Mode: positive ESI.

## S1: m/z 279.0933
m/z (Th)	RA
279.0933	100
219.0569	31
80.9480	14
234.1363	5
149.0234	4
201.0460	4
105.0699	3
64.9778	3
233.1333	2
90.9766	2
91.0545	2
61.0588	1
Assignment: Tentative composition C18H16OP+. This scan alone may not settle the call. RT = 4.8 min

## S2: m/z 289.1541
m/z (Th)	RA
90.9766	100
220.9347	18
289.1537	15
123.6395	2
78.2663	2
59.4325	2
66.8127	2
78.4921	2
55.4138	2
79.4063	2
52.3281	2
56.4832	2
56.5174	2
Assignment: Tentative composition C12H27NaO4P+. This scan alone may not settle the call. Much of the strong signal is not assigned to this ion. RT = 6.2 min

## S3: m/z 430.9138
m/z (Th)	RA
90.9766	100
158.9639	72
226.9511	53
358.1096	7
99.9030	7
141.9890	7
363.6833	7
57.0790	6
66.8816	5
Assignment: Reads as salt cluster ion (C6H6O12Na7+). RT = 6.7 min

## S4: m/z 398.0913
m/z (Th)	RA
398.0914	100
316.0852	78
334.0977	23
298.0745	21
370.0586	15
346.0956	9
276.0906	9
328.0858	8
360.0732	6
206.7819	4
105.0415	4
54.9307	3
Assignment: Neutral losses: C2H4 to 370.0586. Candidate ion formulas, none certain: C17H22NO6P2+, score 0.12. RT = 5.4 min

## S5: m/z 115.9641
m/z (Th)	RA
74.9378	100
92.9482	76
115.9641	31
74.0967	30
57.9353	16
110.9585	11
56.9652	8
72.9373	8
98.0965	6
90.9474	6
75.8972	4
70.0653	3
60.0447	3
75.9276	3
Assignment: Likely inorganic or metal-containing ion. RT = 5.4 min

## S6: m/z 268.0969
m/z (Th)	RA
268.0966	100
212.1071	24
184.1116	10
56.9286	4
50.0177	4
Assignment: Ion formula C16H14NO3+; adduct and structure open. RT = 6.1 min.
Peaks:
- 184.1116: C13H14N+ (C3O3 lost)
- 212.1071: C14H14NO+ (C2O2 lost)
- 268.0966: C16H14NO3+ precursor
Structure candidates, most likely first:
- Coumarin 343, O=C(O)c1cc2cc3c4c(c2oc1=O)CCCN4CCC3 as [M+H-H2O]+ 30%
- 1-(4-methoxyphenyl)-4-phenylazetidine-2,3-dione, COc1ccc(N2C(=O)C(=O)C2c2ccccc2)cc1 as [M+H]+ 4%
- other 66%

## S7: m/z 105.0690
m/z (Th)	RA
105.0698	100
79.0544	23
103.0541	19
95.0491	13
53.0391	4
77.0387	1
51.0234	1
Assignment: Ion formula C8H9+; adduct and structure open. RT = 4.4 min

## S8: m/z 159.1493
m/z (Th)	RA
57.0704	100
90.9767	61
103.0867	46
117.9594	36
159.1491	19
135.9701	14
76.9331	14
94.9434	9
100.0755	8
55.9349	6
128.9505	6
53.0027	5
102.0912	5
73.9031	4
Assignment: Likely N-Nitrosodibutylamine (NDBA), CCCCN(CCCC)N=O (C8H18N2O, [M+H]+). RT = 5.2 min.
Peaks:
- 53.0027: C3HO+
- 57.0704: C4H9+ (piece *CCCC)
- 100.0755: C5H10NO+ (C3H9N lost)
- 102.0912: C5H12NO+ (C3H7N lost)
- 103.0867: C4H11N2O+ (piece *N(CCCC)N=O)
- 159.1491: C8H19N2O+ precursor
Structure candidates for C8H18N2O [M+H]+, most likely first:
- N-Nitrosodibutylamine (NDBA), CCCCN(CCCC)N=O 72%
- N,N-bis(2-methylpropyl)nitrous amide, CC(C)CN(CC(C)C)N=O 9%
- other 19%

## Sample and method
Acquired on: Q Exactive
This injection: method: C18 reversed-phase, positive mode, Q Exactive DDA; run type: pooled QC
Project: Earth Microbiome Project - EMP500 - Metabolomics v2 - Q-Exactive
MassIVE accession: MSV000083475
